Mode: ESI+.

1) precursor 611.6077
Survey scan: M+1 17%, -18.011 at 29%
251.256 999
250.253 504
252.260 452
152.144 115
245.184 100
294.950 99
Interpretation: Ion formula probably C38H79N2O3+. Much of the strong signal is not assigned to this ion. Eluted at 1068 s. Energy setting: 30.

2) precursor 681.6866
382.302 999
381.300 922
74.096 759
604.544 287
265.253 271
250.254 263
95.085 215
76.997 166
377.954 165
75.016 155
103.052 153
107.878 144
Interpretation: Low-mass fragments fit 95.085 C7H11+, 74.096 C4H12N+. No confident formula. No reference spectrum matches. The spectrum may be mixed. Eluted at 1069 s. Energy setting: 30.

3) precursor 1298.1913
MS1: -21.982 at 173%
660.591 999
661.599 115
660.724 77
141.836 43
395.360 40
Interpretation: Ion formula probably C80H158N2NaO8+. Another ion of the same compound would help confirm this. Much of the strong signal is not assigned to this ion. Eluted at 1069 s. Energy setting: 30.

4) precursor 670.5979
652.623 999
268.263 839 C17H34NO+
250.253 404 C17H32N+
286.274 375 C17H36NO2+
634.613 259
251.237 149 C17H31O+
238.253 91 C16H32N+
653.631 54
616.605 49
384.384 49
304.284 35
269.266 34
296.295 31
95.085 29
121.101 27
90.055 26
97.101 25
135.118 21
456.404 20
626.181 16
646.231 16
83.085 16
86.060 15
363.186 14
Interpretation: Ion formula probably C40H80NO6+. Another ion of the same compound would help confirm this. Estimated probability 0.75. The spectrum may be mixed. Eluted at 1069 s. Energy setting: 30.

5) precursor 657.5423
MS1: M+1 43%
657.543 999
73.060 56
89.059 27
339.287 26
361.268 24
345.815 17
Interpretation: Ion formula C40H74NaO5+; adduct and structure open. Another ion of the same compound would help confirm this. Eluted at 1070 s. Energy setting: 30.

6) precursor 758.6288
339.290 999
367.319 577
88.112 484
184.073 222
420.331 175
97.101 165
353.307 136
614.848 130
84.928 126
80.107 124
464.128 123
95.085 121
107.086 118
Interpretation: Low-mass fragments fit 97.101 C7H13+, 95.085 C7H11+, 88.112 C5H14N+. No confident formula. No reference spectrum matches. The spectrum may be mixed. Eluted at 1071 s. Energy setting: 30.

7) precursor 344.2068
88.112 999 C5H14N+
103.033 351
325.955 324
68.013 312 C3H2NO+
336.236 275
165.959 271
Interpretation: Ion formula probably C17H30NO6+. Another ion of the same compound would help confirm this. Estimated probability 0.75. The spectrum may be mixed. Eluted at 1071 s. Energy setting: 30.

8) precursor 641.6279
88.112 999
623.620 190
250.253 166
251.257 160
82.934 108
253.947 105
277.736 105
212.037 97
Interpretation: Ion formula probably C40H82NO4+. The selected precursor is its M+1 isotope peak. Estimated probability 0.65. The spectrum may be mixed. Eluted at 1071 s. Energy setting: 30.

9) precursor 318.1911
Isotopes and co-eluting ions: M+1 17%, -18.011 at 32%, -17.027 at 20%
99.044 999 C5H7O2+
97.065 598 C6H9O+
126.843 470
Interpretation: Ion formula probably C15H28NO6+. Estimated probability 0.85. Eluted at 1072 s. Energy setting: 30.

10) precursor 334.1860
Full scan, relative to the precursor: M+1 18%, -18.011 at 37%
97.065 999 C6H9O+
113.060 647 C6H9O2+
216.648 469
188.642 431
119.605 376
136.783 351
Interpretation: Likely formula C15H24O7 ([M+NH4]+, ion C15H28NO7+). A better scan would help confirm this. Estimated probability 0.75. Eluted at 1072 s. Energy setting: 30.

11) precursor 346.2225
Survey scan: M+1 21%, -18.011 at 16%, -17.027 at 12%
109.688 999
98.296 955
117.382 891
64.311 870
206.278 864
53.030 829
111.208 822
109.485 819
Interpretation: Ion formula C17H32NO6+; adduct and structure open. A better scan would help confirm this. Much of the strong signal is not assigned to this ion. Eluted at 1072 s. Energy setting: 30.

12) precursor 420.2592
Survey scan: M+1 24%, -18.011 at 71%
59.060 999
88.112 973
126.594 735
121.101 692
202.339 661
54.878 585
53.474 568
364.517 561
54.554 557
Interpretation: Ion formula probably C20H38NO8+. A better scan would help confirm this. Much of the strong signal is not assigned to this ion. Eluted at 1072 s. Energy setting: 30.

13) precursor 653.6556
268.263 999 C17H34NO+
269.267 634
618.556 568
339.289 519 C21H39O3+
635.618 518
250.253 502 C17H32N+
340.292 502
286.274 478 C17H36NO2+
354.311 466
353.305 412 C22H41O3+
287.279 369
369.300 335
95.085 262 C7H11+
409.330 241
97.101 220 C7H13+
102.127 206 C6H16N+
251.259 197
535.472 194
83.085 192 C6H11+
252.241 147
81.070 139 C6H9+
109.101 133 C8H13+
251.231 120
69.070 112 C5H9+
121.101 106 C9H13+
239.258 100
617.611 98
135.117 96 C10H15+
Interpretation: A weak lead: Cer 41:1;O2, C41H81NO3, [M+NH4]+. Estimated probability 0.55. The spectrum may be mixed. Eluted at 1072 s. Energy setting: 30.

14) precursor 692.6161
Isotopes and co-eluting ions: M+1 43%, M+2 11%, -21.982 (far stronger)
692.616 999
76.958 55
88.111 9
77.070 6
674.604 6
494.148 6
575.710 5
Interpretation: Ion formula C41H83NNaO5+; adduct and structure open. Another ion of the same compound would help confirm this. Eluted at 1072 s. Energy setting: 30.

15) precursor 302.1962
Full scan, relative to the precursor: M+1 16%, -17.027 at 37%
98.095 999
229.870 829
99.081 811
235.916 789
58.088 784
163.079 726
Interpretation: Ion formula probably C15H28NO5+. A better scan would help confirm this. Eluted at 1072 s. Energy setting: 30.

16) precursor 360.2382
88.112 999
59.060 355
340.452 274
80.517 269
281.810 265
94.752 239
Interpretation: Ion formula probably C18H34NO6+. A better scan would help confirm this. Much of the strong signal is not assigned to this ion. The spectrum may be mixed. Eluted at 1072 s. Energy setting: 30.

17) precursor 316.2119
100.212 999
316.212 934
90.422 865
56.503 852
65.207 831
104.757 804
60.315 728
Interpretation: Ion formula probably C16H30NO5+. A better scan would help confirm this. Much of the strong signal is not assigned to this ion. The spectrum may be mixed. Eluted at 1072 s. Energy setting: 30.

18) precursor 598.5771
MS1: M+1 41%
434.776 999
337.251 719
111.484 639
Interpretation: Ion formula probably C37H76NO4+. A better scan would help confirm this. Much of the strong signal is not assigned to this ion. Eluted at 1072 s. Energy setting: 30.

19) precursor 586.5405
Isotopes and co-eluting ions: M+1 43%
113.059 999 C6H9O2+
173.081 308 C8H13O4+
83.049 267 C5H7O+
88.112 202
227.961 190
205.824 160
68.087 152
Interpretation: Ion formula probably C35H72NO5+. A better scan would help confirm this. Estimated probability 0.83. Eluted at 1073 s. Energy setting: 30.

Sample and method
Organism or sample type: Caenorhabditis elegans
MS platform: Thermo Orbitrap ID-X Tribrid
Sample metadata: method: positive mode lipidomics, C18; genotype: osm-8(dr170) ptr-23(dr180) double mutant; time: day 1 adult; medium: NGM plates with OP50, 51 mM NaCl; material: whole worms (day 1 adults); sample source: C.Elegans tissue
Study: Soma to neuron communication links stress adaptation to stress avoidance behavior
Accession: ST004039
